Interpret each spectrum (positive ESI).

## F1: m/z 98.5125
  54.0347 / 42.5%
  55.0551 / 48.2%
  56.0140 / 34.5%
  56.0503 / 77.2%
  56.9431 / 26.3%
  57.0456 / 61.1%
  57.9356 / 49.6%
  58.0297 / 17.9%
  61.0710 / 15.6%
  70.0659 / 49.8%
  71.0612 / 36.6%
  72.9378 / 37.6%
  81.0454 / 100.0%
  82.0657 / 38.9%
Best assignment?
Formula: undetermined. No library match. It comes off at 766 s. Energy setting: 55.

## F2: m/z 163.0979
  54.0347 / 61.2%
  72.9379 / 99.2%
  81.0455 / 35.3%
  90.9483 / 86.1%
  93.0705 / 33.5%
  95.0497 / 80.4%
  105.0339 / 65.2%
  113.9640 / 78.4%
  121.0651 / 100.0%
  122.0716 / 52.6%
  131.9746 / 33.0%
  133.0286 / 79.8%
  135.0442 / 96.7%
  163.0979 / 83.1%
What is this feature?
Best ion formula, uncertain: C8H11N4+. Some main peaks are unassigned, so the spectrum may be mixed. The spectrum may be mixed. It comes off at 767 s. Energy setting: 55.

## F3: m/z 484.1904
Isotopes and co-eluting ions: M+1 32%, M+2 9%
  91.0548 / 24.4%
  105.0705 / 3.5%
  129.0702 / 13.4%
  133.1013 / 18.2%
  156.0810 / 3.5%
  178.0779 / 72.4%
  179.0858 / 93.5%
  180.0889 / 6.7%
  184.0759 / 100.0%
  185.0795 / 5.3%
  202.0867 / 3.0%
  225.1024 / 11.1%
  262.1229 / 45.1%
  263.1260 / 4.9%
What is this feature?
By mass alone: 133.1013 C10H13+, 129.0702 C10H9+, 91.0548 C7H7+. Possible markers: 91.0548 (benzyl or tropylium). Formula: undetermined. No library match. It comes off at 767 s. Energy setting: 55.

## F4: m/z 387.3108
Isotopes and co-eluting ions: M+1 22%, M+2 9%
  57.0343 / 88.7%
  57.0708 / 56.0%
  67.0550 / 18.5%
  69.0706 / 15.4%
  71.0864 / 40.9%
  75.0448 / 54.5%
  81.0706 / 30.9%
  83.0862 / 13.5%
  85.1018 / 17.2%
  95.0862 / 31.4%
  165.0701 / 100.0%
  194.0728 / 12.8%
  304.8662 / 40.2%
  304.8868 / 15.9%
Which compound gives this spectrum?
Composition C22H43O5+; not identified further. Class: Glycerolipids. (p = 0.95). It comes off at 768 s. Energy setting: 55.
Fragment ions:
95.0862 = C7H11+
85.1018 = C6H13+
83.0862 = C6H11+
81.0706 = C6H9+
75.0448 = C3H7O2+
71.0864 = C5H11+
69.0706 = C5H9+
67.0550 = C5H7+
57.0708 = C4H9+
57.0343 = C3H5O+

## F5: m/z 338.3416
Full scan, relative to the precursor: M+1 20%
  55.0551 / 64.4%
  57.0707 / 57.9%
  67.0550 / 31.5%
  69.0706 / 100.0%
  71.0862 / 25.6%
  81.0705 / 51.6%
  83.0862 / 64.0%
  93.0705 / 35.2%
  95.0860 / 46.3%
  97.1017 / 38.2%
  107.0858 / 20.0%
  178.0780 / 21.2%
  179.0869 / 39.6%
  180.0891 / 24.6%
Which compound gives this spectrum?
A weak lead: FA 22:1 amide, C22H43NO, [M+H]+. (p = 0.55). It comes off at 769 s. Energy setting: 55.
Fragment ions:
107.0858 = C8H11+
97.1017 = C7H13+
95.0860 = C7H11+
93.0705 = C7H9+
83.0862 = C6H11+
81.0705 = C6H9+
71.0862 = C5H11+
69.0706 = C5H9+
67.0550 = C5H7+
57.0707 = C4H9+
55.0551 = C4H7+

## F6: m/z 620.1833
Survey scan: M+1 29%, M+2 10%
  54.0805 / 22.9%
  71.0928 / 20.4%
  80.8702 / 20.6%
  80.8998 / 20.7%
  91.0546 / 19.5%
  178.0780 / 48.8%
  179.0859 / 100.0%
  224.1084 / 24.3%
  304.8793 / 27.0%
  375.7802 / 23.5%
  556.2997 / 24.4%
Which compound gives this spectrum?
C38H31KNO5+; most likely C38H31NO5 as [M+K]+. No structure assigned. This ion alone may not settle the call. (p = 0.71). It comes off at 769 s. Energy setting: 55.
Fragment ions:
224.1084 = C15H14NO+
179.0859 = C14H11+
178.0780 = C14H10+•
91.0546 = C7H7+

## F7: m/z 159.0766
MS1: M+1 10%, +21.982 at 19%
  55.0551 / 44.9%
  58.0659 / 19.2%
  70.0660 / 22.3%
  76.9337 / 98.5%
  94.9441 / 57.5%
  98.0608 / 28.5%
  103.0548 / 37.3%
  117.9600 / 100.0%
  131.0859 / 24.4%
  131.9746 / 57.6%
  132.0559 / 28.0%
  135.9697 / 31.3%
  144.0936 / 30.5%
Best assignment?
Best ion formula, uncertain: C6H11N2O3+. The call may need more than this one scan. It comes off at 769 s. Energy setting: 55.

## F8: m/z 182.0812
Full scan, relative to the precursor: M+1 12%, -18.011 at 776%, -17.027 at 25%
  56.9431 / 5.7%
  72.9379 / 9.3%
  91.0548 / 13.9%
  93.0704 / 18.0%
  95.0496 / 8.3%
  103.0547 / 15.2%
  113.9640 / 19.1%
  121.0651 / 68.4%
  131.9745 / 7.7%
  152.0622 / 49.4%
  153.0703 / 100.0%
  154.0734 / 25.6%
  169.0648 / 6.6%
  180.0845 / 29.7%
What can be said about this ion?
Composition C9H12NO3+; not identified further. It comes off at 770 s. Energy setting: 55.

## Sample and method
Sample origin: Bacteroides thetaiotaomicron
Mass spectrometer: Thermo Q-Exactive HF
Time: 24 h
Strain: ATCC 29148
Material: microbial cells
Treatment: 13C-labelled inulin tracer
Method: Fmoc-derivatization-LC-HRMS
Study: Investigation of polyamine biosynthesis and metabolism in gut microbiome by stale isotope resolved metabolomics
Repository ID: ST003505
